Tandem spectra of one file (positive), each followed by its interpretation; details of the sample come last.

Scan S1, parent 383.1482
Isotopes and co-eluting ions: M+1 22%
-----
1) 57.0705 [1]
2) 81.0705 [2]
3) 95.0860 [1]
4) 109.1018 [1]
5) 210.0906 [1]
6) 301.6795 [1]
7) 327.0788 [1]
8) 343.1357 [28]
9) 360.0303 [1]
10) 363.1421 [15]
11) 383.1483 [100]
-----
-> Mass differences fit HF to 363.1421. By mass alone: 81.0705 C6H9+. It comes off at 4.5 min.

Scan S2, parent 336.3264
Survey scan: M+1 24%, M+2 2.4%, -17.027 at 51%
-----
1) 57.0707 [23] (C4H9+)
2) 67.0549 [27] (C5H7+)
3) 69.0706 [49] (C5H9+)
4) 81.0706 [56] (C6H9+)
5) 83.0862 [55] (C6H11+)
6) 95.0861 [66] (C7H11+)
7) 97.1017 [45] (C7H13+)
8) 109.1016 [50] (C8H13+)
9) 121.1015 [20] (C9H13+)
10) 123.1173 [30] (C9H15+)
11) 135.1173 [23] (C10H15+)
12) 301.2895 [58] (C22H37+ (loss of H2O + NH3))
13) 319.3002 [100] (C22H39O+ (loss of NH3))
14) 336.3273 [92] (precursor)
-----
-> A weak lead: FA 22:2 amide, C22H41NO, [M+H]+. It comes off at 4.2 min.

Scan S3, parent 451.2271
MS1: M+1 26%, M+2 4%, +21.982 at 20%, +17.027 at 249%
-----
1) 91.0549 [14] (C7H7+)
2) 119.0859 [100] (C9H11+)
3) 215.7987 [4]
-----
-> Ion formula probably C31H31O3+. It comes off at 4.6 min.
Chance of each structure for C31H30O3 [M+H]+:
0.30 CC(C)(c1ccccc1)c1ccc(-c2cc(C(C)(C)c3ccccc3)cc(C(=O)O)c2O)cc1
0.70 not listed

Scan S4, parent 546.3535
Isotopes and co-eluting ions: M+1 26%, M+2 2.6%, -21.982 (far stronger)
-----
1) 57.0707 [2]
2) 86.0971 [19] (C5H12N+)
3) 104.1075 [100] (C5H14NO+)
4) 146.9820 [25] (C2H5NaO4P+)
5) 184.0743 [2]
6) 215.8010 [11]
7) 341.3058 [13] (C21H41O3+)
8) 487.2802 [100] (C23H45NaO7P+ (loss of C3H9N))
-----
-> Ion C26H54NNaO7P+, likely [M+Na]+ of C26H54NO7P; structure open. Class: Glycerophospholipids. It comes off at 4.6 min.

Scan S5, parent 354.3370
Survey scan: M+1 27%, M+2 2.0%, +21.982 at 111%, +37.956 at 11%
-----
1) 57.0706 [45] (C4H9+)
2) 69.0706 [65] (C5H9+)
3) 71.0863 [32] (C5H11+)
4) 73.0475 [71]
5) 81.0704 [37] (C6H9+)
6) 83.0862 [82] (C6H11+)
7) 91.0581 [52]
8) 95.0862 [47] (C7H11+)
9) 97.1018 [100] (C7H13+)
10) 111.1174 [55] (C8H15+)
11) 215.2637 [58]
12) 285.0103 [74]
13) 319.2996 [40]
14) 354.3381 [39] (precursor)
-----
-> Ion formula probably C22H44NO2+. It comes off at 4.4 min.

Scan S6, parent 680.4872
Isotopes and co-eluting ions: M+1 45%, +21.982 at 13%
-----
1) 86.0970 [5] (C5H12N+)
2) 184.0737 [100] (C5H15NO4P+)
-----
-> Ion formula probably C35H71NO9P+. Class: Glycerophospholipids. It comes off at 4.4 min.

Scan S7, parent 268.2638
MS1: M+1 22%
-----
1) 57.0707 [1] (C4H9+)
2) 58.0658 [1] (C3H8N+)
3) 69.0706 [1] (C5H9+)
4) 71.0863 [1] (C5H11+)
5) 81.0706 [1] (C6H9+)
6) 95.0861 [2] (C7H11+)
7) 109.1015 [2] (C8H13+)
8) 119.0859 [1] (C9H11+)
9) 123.1174 [1] (C9H15+)
10) 186.1361 [1]
11) 198.1365 [2]
12) 211.2058 [2] (C14H27O+ (loss of C3H7N))
13) 212.1516 [2]
14) 268.2638 [100] (precursor)
-----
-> Ion formula probably C17H34NO+. It comes off at 4.3 min.

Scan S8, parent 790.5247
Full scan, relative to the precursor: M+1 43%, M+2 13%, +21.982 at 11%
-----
1) 86.0971 [5] (C5H12N+)
2) 125.0002 [2]
3) 184.0737 [100] (C5H15NO4P+)
-----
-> Ion formula probably C41H77NO11P+. It comes off at 4.5 min.

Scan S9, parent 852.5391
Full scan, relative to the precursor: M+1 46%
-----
1) 86.0971 [8] (C5H12N+)
2) 125.0001 [3]
3) 184.0736 [100] (C5H15NO4P+)
-----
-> Ion formula probably C46H79NO11P+. Class: Glycerophospholipids. It comes off at 4.4 min.

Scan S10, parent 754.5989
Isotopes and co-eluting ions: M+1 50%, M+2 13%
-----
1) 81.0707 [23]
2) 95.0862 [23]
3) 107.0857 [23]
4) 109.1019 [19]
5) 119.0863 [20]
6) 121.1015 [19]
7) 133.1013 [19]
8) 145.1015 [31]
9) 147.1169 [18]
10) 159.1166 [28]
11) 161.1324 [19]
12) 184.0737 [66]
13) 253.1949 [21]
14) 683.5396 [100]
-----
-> Ranked ion formulas (unconfirmed): C40H85NO9P+ (score 0.08, explains 86%). By mass alone: 147.1169 C11H15+, 145.1015 C11H13+, 133.1013 C10H13+, 121.1015 C9H13+, 119.0863 C9H11+, 109.1019 C8H13+, 107.0857 C8H11+, 95.0862 C7H11+, 81.0707 C6H9+. It comes off at 4.5 min.

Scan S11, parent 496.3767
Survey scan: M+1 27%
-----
1) 60.0816 [3]
2) 86.0971 [8] (C5H12N+)
3) 89.0604 [3]
4) 97.0112 [2]
5) 104.1075 [100] (C5H14NO+)
6) 125.0001 [5] (C2H6O4P+)
7) 184.0736 [38] (C5H15NO4P+)
8) 496.3792 [18] (precursor)
-----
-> Likely the lipid LPC O-17:0 (C25H54NO6P, [M+H]+). It comes off at 4.5 min.

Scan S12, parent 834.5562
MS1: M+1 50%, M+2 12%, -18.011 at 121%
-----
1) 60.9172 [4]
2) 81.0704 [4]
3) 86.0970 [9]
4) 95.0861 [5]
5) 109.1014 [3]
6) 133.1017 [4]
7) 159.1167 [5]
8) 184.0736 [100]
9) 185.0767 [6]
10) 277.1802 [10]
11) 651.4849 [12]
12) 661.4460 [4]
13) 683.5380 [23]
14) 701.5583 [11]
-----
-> By mass alone: 95.0861 C7H11+, 86.0970 C5H12N+. It comes off at 4.5 min.

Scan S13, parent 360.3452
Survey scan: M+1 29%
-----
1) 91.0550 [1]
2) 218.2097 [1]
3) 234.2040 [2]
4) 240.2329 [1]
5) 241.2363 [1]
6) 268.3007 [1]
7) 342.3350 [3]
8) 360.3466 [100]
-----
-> Mass differences fit H2O to 342.3350. By mass alone: 91.0550 C7H7+. Often a marker: 91.0550 (benzyl or tropylium); isomers are possible. It comes off at 4.2 min.

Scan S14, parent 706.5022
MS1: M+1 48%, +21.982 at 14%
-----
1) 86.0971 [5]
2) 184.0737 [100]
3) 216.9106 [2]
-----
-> Ranked ion formulas (unconfirmed): C37H73NO9P+ (score 0.87, explains 91%). The first would be C37H72NO9P as [M+H]+. Under C37H73NO9P+: main product ions: 184.0737 C5H15NO4P+, 86.0971 C5H12N+. It comes off at 4.4 min.

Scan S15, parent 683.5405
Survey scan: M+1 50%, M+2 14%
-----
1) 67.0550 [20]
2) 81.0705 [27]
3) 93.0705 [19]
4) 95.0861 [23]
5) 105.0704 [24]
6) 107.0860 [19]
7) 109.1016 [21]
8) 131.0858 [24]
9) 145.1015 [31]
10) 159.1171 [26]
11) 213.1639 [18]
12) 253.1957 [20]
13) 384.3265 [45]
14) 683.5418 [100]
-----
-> By mass alone: 159.1171 C12H15+, 145.1015 C11H13+, 131.0858 C10H11+, 109.1016 C8H13+, 107.0860 C8H11+, 105.0704 C8H9+, 95.0861 C7H11+, 93.0705 C7H9+, 81.0705 C6H9+, 67.0550 C5H7+. It comes off at 4.4 min.

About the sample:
Source: Danio rerio
Instrument: Thermo Q Exactive HF-X Orbitrap
Preparation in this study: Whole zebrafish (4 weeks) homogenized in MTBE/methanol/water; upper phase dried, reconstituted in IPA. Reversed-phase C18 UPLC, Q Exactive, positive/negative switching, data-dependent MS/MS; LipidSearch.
Material: muscle
Method: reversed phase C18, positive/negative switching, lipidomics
Time: 4 weeks
Genotype: wild type
Sample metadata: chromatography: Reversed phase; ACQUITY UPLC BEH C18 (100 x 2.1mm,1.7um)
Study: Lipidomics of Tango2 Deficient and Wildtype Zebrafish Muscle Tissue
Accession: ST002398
